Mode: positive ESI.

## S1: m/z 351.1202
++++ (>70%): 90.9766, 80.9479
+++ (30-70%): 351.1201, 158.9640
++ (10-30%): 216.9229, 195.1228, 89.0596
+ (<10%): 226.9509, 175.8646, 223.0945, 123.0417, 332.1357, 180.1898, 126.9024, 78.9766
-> Composition C19H20NaO5+; not identified further. This ion alone may not settle the call. Much of the strong signal is not assigned to this ion. Observed at 5.3 min.

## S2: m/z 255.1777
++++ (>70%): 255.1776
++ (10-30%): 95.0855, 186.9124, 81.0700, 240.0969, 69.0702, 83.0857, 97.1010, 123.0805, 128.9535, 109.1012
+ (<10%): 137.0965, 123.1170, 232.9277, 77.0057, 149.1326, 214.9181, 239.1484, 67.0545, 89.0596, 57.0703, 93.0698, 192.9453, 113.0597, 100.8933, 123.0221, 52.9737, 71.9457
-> Low-mass fragments fit 149.1326 C11H17+, 137.0965 C9H13O+, 123.1170 C9H15+, 123.0805 C8H11O+, 109.1012 C8H13+, 97.1010 C7H13+, 95.0855 C7H11+, 93.0698 C7H9+, 83.0857 C6H11+, 81.0700 C6H9+, 69.0702 C5H9+, 67.0545 C5H7+, 57.0703 C4H9+. Observed at 4.9 min.

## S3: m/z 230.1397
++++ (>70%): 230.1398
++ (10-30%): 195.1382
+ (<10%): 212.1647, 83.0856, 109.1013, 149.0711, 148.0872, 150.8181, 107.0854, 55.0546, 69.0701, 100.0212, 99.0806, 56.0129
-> Tentative composition C12H16N5+. The call may need more than this one scan. Observed at 5.2 min.

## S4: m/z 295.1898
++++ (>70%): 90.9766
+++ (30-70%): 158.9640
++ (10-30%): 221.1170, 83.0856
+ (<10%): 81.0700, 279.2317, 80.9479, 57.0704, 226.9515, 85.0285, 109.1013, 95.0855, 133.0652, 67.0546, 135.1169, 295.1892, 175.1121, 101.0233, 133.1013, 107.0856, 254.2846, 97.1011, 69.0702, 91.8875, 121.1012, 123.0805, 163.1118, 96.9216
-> Tentative composition C17H27O4+. A better scan would help confirm this. Much of the strong signal is not assigned to this ion. Observed at 4.8 min.

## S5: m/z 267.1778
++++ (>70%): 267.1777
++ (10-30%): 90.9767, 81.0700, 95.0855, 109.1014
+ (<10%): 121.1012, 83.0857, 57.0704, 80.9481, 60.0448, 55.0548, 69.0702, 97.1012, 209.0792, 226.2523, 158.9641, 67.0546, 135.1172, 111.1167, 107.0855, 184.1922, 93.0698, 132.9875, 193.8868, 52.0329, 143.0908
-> Low-mass fragments fit 135.1172 C10H15+, 121.1012 C9H13+, 111.1167 C8H15+, 109.1014 C8H13+, 107.0855 C8H11+, 97.1012 C7H13+, 95.0855 C7H11+, 93.0698 C7H9+, 83.0857 C6H11+, 81.0700 C6H9+, 69.0702 C5H9+, 67.0546 C5H7+, 60.0448 C2H6NO+, 57.0704 C4H9+, 55.0548 C4H7+. Observed at 4.8 min.

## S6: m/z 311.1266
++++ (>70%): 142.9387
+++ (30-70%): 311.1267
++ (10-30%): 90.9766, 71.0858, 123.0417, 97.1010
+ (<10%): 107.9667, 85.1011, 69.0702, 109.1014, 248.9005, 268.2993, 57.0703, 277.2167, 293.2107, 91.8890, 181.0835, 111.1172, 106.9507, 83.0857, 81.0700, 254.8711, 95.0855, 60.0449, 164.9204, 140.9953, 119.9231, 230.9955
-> Low-mass fragments fit 111.1172 C8H15+, 109.1014 C8H13+, 97.1010 C7H13+, 95.0855 C7H11+, 85.1011 C6H13+, 83.0857 C6H11+, 81.0700 C6H9+, 71.0858 C5H11+, 69.0702 C5H9+, 60.0449 C2H6NO+, 57.0703 C4H9+. Observed at 5.2 min.

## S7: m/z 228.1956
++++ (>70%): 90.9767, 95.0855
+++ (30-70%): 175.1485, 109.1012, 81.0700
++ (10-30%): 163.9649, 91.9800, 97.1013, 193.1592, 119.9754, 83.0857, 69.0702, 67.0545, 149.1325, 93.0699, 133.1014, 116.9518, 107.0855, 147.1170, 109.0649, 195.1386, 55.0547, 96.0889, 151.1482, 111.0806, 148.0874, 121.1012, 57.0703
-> Composition C13H26NO2+; not identified further. (p = 1.00). Observed at 5.2 min.
Assigned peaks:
  193.1592: C13H21O+ (loss of H2O + NH3)
  175.1485: C13H19+ (loss of 2 H2O + NH3)
  151.1482: C11H19+ (loss of C2H7NO2)
  149.1325: C11H17+ (loss of C2H9NO2)
  147.1170: C11H15+ (loss of C2H11NO2)
  133.1014: C10H13+ (loss of C3H13NO2)
  121.1012: C9H13+ (loss of C4H13NO2)
  111.0806: C7H11O+ (loss of C6H15NO)
  109.1012: C8H13+ (loss of C5H13NO2)
  109.0649: C7H9O+ (loss of C6H17NO)
  107.0855: C8H11+ (loss of C5H15NO2)
  97.1013: C7H13+ (loss of C6H13NO2)
  95.0855: C7H11+ (loss of C6H15NO2)
  93.0699: C7H9+ (loss of C6H17NO2)
  83.0857: C6H11+ (loss of C7H15NO2)
  81.0700: C6H9+ (loss of C7H17NO2)
  69.0702: C5H9+ (loss of C8H17NO2)
  67.0545: C5H7+ (loss of C8H19NO2)
  57.0703: C4H9+ (loss of C9H17NO2)
  55.0547: C4H7+ (loss of C9H19NO2)

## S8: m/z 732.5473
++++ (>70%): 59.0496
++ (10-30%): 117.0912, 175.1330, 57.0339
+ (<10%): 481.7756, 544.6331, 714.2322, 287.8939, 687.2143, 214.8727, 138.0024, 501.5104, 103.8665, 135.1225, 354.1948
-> Low-mass fragments fit 117.0912 C6H13O2+, 59.0496 C3H7O+, 57.0339 C3H5O+. Observed at 5.0 min.

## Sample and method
Species: Homo sapiens
Instrument: Q Exactive
Run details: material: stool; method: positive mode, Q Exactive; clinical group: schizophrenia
Study: Schizophrenia and aging study
Repository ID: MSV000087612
